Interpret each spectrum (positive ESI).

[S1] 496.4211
strong (>30%): 89.058 479.393 [C26H55O7+ (NH3 lost)] 496.423 [C26H58NO7+ (precursor)]
medium (5-30%): 99.114 133.085 141.161 177.113 195.123 [C8H19O5+] 239.149 [C10H23O6+] 283.172 329.303 435.371 480.396 481.396
weak (<5%): 85.101 [C6H13+] 90.060 117.089 119.084 166.099 221.135 285.276 353.042
Result: Ion formula probably C26H58NO7+. This scan alone may not settle the call. Retention time: 7.4 min.
Possible structures for C26H54O7 [M+NH4]+ (probability): 3,6,9,12,15,18-Hexaoxadotriacontan-1-ol, CCCCCCCCCCCCCCOCCOCCOCCOCCOCCOCCO, p=0.24; other, p=0.76

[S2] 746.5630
strong (>30%): 746.562 [C37H80NO13+ (precursor)]
medium (5-30%): 89.059 [C4H9O2+] 133.085 [C6H13O3+] 177.111 [C8H17O4+] 271.266 729.534 [C37H77O13+ (NH3 lost)]
weak (<5%): 99.118 115.074 117.090 [C6H13O2+] 127.148 [C9H19+] 131.066 144.059 183.209 529.101 685.521 720.928 725.765 730.536 731.544 742.965 743.393 743.433
Result: Ion C37H80NO13+, likely [M+NH4]+ of C37H76O13; structure open. Likely class: Organooxygen compounds. Retention time: 6.9 min.
Possible structures for C37H76O13 [M+NH4]+ (probability): CCCCCCCCCCCCCOCCOCCOCCOCCOCCOCCOCCOCCOCCOCCOCCOCCO, p=0.31; CC(C)CCCCCCCCCCOCCOCCOCCOCCOCCOCCOCCOCCOCCOCCOCCOCCO, p=0.11; other, p=0.58

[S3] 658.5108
strong (>30%): 658.512 [C33H72NO11+ (precursor)]
medium (5-30%): 89.059 [C4H9O2+] 133.086 [C6H13O3+] 177.112 [C8H17O4+] 641.484 [C33H69O11+ (NH3 lost)] 642.487
weak (<5%): 85.101 [C6H13+] 87.043 [C4H7O2+] 97.099 99.116 [C7H15+] 127.149 [C9H19+] 131.074 134.090 183.207 221.143 255.232 [C16H31O2+] 271.261 [C17H35O2+] 315.291 [C22H37N+•] 327.210 353.219 460.285 597.464
Result: Tentatively C13-Alcohol-10-ethoxylate, CCCCCCCCCCCCCOCCOCCOCCOCCOCCOCCOCCOCCOCCOCCO or a related isomer (C33H68O11, [M+NH4]+). This scan alone may not settle the call. Retention time: 7.0 min.
Possible structures for C33H68O11 [M+NH4]+ (probability): C13-Alcohol-10-ethoxylate, CCCCCCCCCCCCCOCCOCCOCCOCCOCCOCCOCCOCCOCCOCCO, p=0.31; other, p=0.69

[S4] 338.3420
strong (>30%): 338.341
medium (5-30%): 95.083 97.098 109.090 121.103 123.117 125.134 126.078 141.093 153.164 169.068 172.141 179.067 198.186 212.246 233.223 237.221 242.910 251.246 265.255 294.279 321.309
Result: Ion formula probably C22H44NO+. Retention time: 7.2 min.

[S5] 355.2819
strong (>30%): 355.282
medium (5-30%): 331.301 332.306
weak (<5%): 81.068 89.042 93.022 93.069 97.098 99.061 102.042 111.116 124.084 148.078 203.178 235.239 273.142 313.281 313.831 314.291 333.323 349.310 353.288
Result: Low-mass fragments fit 111.116 C8H15+, 93.069 C7H9+. Formula: undetermined. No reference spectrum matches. Retention time: 7.1 min.

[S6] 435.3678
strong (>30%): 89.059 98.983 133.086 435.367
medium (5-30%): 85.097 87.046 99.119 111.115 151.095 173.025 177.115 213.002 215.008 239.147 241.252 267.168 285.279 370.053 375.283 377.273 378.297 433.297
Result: Ion formula C24H51O6+; adduct and structure open. This scan alone may not settle the call. Retention time: 7.4 min.

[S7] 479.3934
strong (>30%): 89.059 133.084 283.175 [C12H27O7+] 479.392 [C26H55O7+ (precursor)]
medium (5-30%): 83.084 97.099 102.068 113.061 113.132 [C8H17+] 145.024 155.184 177.110 195.121 197.226 [C14H29+] 221.136 239.154 270.251 284.178 285.278 [C18H37O2+] 329.299 415.260 468.844
Result: Ion formula probably C26H55O7+. This scan alone may not settle the call. Retention time: 7.3 min.
Possible structures for C26H54O7 [M+H]+ (probability): 3,6,9,12,15,18-Hexaoxadotriacontan-1-ol, CCCCCCCCCCCCCCOCCOCCOCCOCCOCCOCCO, p=0.27; CCCCCCCCCCOCCOCCOCCOCCOCCOCCCCCCO, p=0.05; CCCCCCCCCCCCCCC(O)COCCOCCOCCOCCOCCO, p=0.03; CCCCCCCCCCCCCCOCOCCCOCCOCCOCCOCCO, p=0.03; other, p=0.62

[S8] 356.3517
strong (>30%): 338.342 [C22H44NO+ (H2O lost)]
medium (5-30%): 77.007 86.058 90.053 95.087 97.102 125.092 128.092 137.130 148.080 205.198 313.293 321.316 [C22H41O+ (H2O + NH3 lost)] 332.297 332.324 339.348 354.316
weak (<5%): 91.051 97.062 113.081 310.307 337.905
Result: Ion C22H46NO2+, likely [M+H]+ of C22H45NO2; structure open. Retention time: 7.2 min.

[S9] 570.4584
strong (>30%): 89.059 [C4H9O2+] 553.432 [C29H61O9+ (NH3 lost)] 570.455 [C29H64NO9+ (precursor)]
medium (5-30%): 85.100 113.133 [C8H17+] 133.085 [C6H13O3+] 177.110 371.225 [C16H35O9+] 554.439
weak (<5%): 90.062 117.054 [C5H9O3+] 127.145 164.918 221.136 227.234 255.228 283.177 309.188 [C14H29O7+] 315.289 372.235 509.410 555.438
Result: Ion C29H64NO9+, likely [M+NH4]+ of C29H60O9; structure open. This scan alone may not settle the call. Retention time: 7.0 min.

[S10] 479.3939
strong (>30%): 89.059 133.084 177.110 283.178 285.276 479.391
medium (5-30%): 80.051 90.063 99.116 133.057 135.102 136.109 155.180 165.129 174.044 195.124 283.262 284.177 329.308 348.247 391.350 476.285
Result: Ion formula C26H55O7+; adduct and structure open. This scan alone may not settle the call. Retention time: 7.3 min.

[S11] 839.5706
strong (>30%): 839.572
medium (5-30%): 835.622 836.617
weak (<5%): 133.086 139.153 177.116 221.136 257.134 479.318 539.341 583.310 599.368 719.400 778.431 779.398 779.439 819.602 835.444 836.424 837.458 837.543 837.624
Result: Ion formula probably C41H84NaO15+. Another ion of the same compound would help confirm this. Retention time: 6.9 min.

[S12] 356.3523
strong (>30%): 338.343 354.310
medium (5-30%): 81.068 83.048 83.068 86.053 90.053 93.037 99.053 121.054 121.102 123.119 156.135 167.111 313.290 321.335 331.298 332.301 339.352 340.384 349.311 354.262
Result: Ion C22H46NO2+, likely [M+H]+ of C22H45NO2; structure open. Retention time: 7.2 min.

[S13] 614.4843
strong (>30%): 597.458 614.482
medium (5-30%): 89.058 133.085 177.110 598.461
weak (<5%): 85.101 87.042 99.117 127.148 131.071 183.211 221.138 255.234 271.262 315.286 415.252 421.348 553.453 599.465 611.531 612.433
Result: Ion formula probably C31H68NO10+. This scan alone may not settle the call. Retention time: 7.0 min.

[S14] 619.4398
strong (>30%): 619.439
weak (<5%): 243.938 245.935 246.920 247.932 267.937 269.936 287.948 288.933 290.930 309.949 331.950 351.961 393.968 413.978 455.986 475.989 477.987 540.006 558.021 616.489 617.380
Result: Ion formula probably C31H64NaO10+. Another ion of the same compound would help confirm this. Retention time: 7.0 min.

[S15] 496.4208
strong (>30%): 479.394 [C26H55O7+ (NH3 lost)] 480.399 496.419 [C26H58NO7+ (precursor)]
medium (5-30%): 89.058 133.085 177.112 283.175 [C12H27O7+] 285.280
weak (<5%): 83.085 481.401
Result: Tentatively 3,6,9,12,15,18-Hexaoxadotriacontan-1-ol, CCCCCCCCCCCCCCOCCOCCOCCOCCOCCOCCO or a related isomer (C26H54O7, [M+NH4]+). Likely class: Organooxygen compounds. Retention time: 7.3 min.
Possible structures for C26H54O7 [M+NH4]+ (probability): 3,6,9,12,15,18-Hexaoxadotriacontan-1-ol, CCCCCCCCCCCCCCOCCOCCOCCOCCOCCOCCO, p=0.66; other, p=0.34

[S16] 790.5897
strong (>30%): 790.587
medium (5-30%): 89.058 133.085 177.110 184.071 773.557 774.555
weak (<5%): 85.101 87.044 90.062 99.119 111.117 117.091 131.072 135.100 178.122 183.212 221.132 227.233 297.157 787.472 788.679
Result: Low-mass fragments fit 111.117 C8H15+, 87.044 C4H7O2+, 85.101 C6H13+. Formula: undetermined. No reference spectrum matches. Retention time: 6.9 min.

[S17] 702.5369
strong (>30%): 702.537 [C35H76NO12+ (precursor)]
medium (5-30%): 89.058 133.085 [C6H13O3+] 177.113 685.511 [C35H73O12+ (NH3 lost)]
weak (<5%): 85.099 113.131 117.091 [C6H13O2+] 127.149 178.119 183.209 [C13H27+] 184.073 [C9H12O4+•] 221.138 [C10H21O5+] 255.213 271.263 [C17H35O2+] 315.288 [C19H39O3+] 461.289 503.304 [C22H47O12+] 597.460 686.510 687.524 699.423
Result: Ion formula C35H76NO12+; adduct and structure open. Likely class: Organooxygen compounds. Retention time: 6.9 min.

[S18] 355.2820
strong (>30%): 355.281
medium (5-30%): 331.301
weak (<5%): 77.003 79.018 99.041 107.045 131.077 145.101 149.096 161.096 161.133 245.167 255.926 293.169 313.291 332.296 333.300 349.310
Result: Low-mass fragments fit 149.096 C10H13O+, 145.101 C11H13+, 79.018 C5H3O+. Formula: undetermined. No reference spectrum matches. Retention time: 7.1 min.

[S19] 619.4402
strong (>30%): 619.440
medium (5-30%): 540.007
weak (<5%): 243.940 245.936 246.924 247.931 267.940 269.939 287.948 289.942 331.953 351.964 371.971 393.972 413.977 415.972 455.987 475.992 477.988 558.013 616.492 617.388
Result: Ion formula probably C31H64NaO10+. Another ion of the same compound would help confirm this. Retention time: 7.0 min.

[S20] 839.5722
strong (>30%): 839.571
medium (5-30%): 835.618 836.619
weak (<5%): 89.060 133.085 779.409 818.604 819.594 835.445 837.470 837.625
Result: Ion formula probably C41H84NaO15+. Another ion of the same compound would help confirm this. Retention time: 6.9 min.

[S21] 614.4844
strong (>30%): 597.456 [C31H65O10+ (NH3 lost)] 614.484 [C31H68NO10+ (precursor)]
medium (5-30%): 89.060 [C4H9O2+] 133.085 [C6H13O3+] 177.111 [C8H17O4+] 598.465
weak (<5%): 83.086 [C6H11+] 85.101 [C6H13+] 111.115 117.090 [C6H13O2+] 175.094 178.113 183.206 255.232 [C16H31O2+] 265.158 [C19H21O+] 271.266 315.296 353.209 415.257 599.468 611.534 612.541
Result: Tentatively CCCCCCCCCCCCCOCCOCCOCCOCCOCCOCCOCCOCCOCCO or a related isomer (C31H64O10, [M+NH4]+). Likely class: Organooxygen compounds. Retention time: 7.0 min.
Possible structures for C31H64O10 [M+NH4]+ (probability): CCCCCCCCCCCCCOCCOCCOCCOCCOCCOCCOCCOCCOCCO, p=0.37; CC(C)CCCCCCCCCCOCCOCCOCCOCCOCCOCCOCCOCCOCCO, p=0.06; CCCCCCCCCCC(C)COCCOCCOCCOCCOCCOCCOCCOCCOCCO, p=0.04; other, p=0.53

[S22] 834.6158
strong (>30%): 834.618 [C41H88NO15+ (precursor)]
medium (5-30%): 89.059 [C4H9O2+] 117.089 133.085 [C6H13O3+] 177.112 [C8H17O4+]
weak (<5%): 85.099 87.043 113.136 127.147 [C9H19+] 134.086 141.161 184.077 221.142 [C13H19NO2+•] 271.254 337.297 597.387 599.361 804.341 817.566 818.581 [C40H84NO15+ (CH4 lost)] 820.583 831.506
Result: Ion formula probably C41H88NO15+. Retention time: 6.9 min.
Possible structures for C41H84O15 [M+NH4]+ (probability): CCCCCCCCCCCCCOCCOCCOCCOCCOCCOCCOCCOCCOCCOCCOCCOCCOCCOCCO, p=0.31; other, p=0.69

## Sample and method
Species: Homo sapiens
Acquired on: maXis
Preparation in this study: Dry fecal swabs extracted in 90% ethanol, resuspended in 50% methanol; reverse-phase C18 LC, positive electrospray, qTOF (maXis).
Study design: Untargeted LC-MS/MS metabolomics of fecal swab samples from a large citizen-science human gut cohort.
Material: feces
Extract: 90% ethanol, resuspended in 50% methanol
Clinical group: unhealthy (not otherwise specified)
Dataset: AmericanGut3K dataset
Tags: Fecal
Accession: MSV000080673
